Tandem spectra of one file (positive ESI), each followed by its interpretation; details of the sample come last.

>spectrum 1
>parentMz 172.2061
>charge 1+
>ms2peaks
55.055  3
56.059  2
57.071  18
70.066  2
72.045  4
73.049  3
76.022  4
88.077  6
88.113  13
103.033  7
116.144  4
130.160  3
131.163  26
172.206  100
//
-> Ion C11H26N+, likely [M+H]+ of C11H25N; structure open. Observed at 12.2 min. Energy setting: 60.

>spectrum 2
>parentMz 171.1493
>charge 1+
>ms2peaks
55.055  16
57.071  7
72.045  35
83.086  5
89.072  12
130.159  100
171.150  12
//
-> Tentatively 3-Cyclohexyl-1,1-dimethylurea, CN(C)C(=O)NC1CCCCC1 (C9H18N2O, [M+H]+). Much of the strong signal is not assigned to this ion. Observed at 11.9 min. Energy setting: 60.

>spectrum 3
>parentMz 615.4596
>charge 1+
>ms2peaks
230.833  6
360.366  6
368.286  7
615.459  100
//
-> Best ion formula, uncertain: C36H64NaO6+. This scan alone may not settle the call. Observed at 12.0 min. Energy setting: 60.

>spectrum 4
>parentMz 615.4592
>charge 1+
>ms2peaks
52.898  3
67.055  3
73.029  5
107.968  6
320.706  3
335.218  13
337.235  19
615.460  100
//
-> Best ion formula, uncertain: C36H64NaO6+. This scan alone may not settle the call. Observed at 11.8 min. Energy setting: 60.

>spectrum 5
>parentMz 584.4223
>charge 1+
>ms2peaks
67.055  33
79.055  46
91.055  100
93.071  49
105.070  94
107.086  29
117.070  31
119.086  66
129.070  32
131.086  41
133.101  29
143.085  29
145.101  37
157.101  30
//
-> Low-mass fragments fit 133.101 C10H13+, 131.086 C10H11+, 129.070 C10H9+, 119.086 C9H11+, 117.070 C9H9+, 107.086 C8H11+, 105.070 C8H9+, 93.071 C7H9+, 91.055 C7H7+, 79.055 C6H7+, 67.055 C5H7+. Possible markers: 91.055 (benzyl or tropylium). Formula: undetermined. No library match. Observed at 12.3 min. Energy setting: 60.

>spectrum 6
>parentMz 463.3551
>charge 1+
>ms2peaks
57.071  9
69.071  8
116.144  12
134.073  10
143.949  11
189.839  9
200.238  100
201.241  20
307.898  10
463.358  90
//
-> Low-mass fragments fit 116.144 C7H18N+, 69.071 C5H9+. Formula: undetermined. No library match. Observed at 12.5 min. Energy setting: 60.

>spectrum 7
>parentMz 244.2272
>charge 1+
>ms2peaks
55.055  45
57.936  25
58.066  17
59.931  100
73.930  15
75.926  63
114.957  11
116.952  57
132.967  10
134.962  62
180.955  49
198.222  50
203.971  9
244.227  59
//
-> Ion C14H30NO2+, likely [M+H]+ of C14H29NO2; structure open. Much of the strong signal is not assigned to this ion. Observed at 12.2 min. Energy setting: 60.

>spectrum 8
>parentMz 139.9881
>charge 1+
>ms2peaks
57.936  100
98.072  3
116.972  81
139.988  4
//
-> Likely inorganic or metal-containing ion. (p = 0.80). Observed at 12.2 min. Energy setting: 60.

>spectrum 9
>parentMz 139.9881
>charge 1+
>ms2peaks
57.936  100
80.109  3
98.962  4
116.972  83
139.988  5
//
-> Likely inorganic or metal-containing ion. (p = 0.80). Observed at 12.0 min. Energy setting: 60.

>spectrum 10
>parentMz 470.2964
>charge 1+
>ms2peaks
51.941  3
57.985  3
59.050  79 [C3H7O+]
73.029  72 [C3H5O2+]
87.045  100 [C4H7O2+]
88.931  3
89.060  7 [C4H9O2+]
91.055  5 [C7H7+]
96.008  3
97.098  3
165.945  4
172.173  4
211.816  4
//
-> Best ion formula, uncertain: C21H44NO10+. (p = 0.57). Observed at 11.9 min. Energy setting: 60.

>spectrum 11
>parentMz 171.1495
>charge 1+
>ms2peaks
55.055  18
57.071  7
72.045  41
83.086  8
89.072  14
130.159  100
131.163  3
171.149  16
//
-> Tentatively 3-Cyclohexyl-1,1-dimethylurea, CN(C)C(=O)NC1CCCCC1 (C9H18N2O, [M+H]+). Much of the strong signal is not assigned to this ion. Observed at 11.7 min. Energy setting: 60.

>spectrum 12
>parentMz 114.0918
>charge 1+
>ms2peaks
55.019  3 [C3H3O+ (C3H9N lost)]
55.055  21 [C4H7+ (C2H5NO lost)]
59.037  1
67.055  3 [C5H7+ (CH5NO lost)]
68.050  1 [C4H6N+ (C2H6O lost)]
69.071  16 [C5H9+ (CH3NO lost)]
72.082  1 [C4H10N+ (C2H2O lost)]
74.061  11 [C3H8NO+ (C3H4 lost)]
74.097  2
79.055  15 [C6H7+ (H2O + NH3 lost)]
83.086  3
96.081  9 [C6H10N+ (H2O lost)]
97.065  3 [C6H9O+ (NH3 lost)]
114.092  100 [precursor]
//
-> Likely Caprolactam, OC1=NCCCCC1 (C6H11NO, [M+H]+). (p = 0.70) The spectrum may be mixed. Observed at 12.1 min. Energy setting: 60.
Chance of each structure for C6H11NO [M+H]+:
0.70 Caprolactam, OC1=NCCCCC1
0.07 Cyclohexanone oxime, ON=C1CCCCC1
0.23 other

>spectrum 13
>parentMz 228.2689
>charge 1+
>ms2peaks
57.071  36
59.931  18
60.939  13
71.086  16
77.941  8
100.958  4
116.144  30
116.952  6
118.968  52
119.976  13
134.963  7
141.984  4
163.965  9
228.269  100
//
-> Best ion formula, uncertain: C15H34N+. Observed at 12.3 min. Energy setting: 60.

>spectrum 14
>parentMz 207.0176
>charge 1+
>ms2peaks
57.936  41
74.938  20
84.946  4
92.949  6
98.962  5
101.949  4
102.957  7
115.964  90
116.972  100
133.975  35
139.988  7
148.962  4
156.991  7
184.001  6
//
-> Likely inorganic or metal-containing ion. (p = 0.80). Observed at 11.9 min. Energy setting: 60.

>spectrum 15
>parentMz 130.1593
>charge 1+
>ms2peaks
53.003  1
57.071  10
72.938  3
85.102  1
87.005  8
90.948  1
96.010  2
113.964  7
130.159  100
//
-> Ion formula C8H20N+; adduct and structure open. This scan alone may not settle the call. Observed at 11.8 min. Energy setting: 60.

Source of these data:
Acquired on: Thermo Q Exactive Orbitrap
Run type: pooled QC
This injection: chromatography: Reversed phase; ACQUITY UPLC HSS T3 (100 x 2.1mm, 1.8um); duration: 2 weeks; material: Feces
Title: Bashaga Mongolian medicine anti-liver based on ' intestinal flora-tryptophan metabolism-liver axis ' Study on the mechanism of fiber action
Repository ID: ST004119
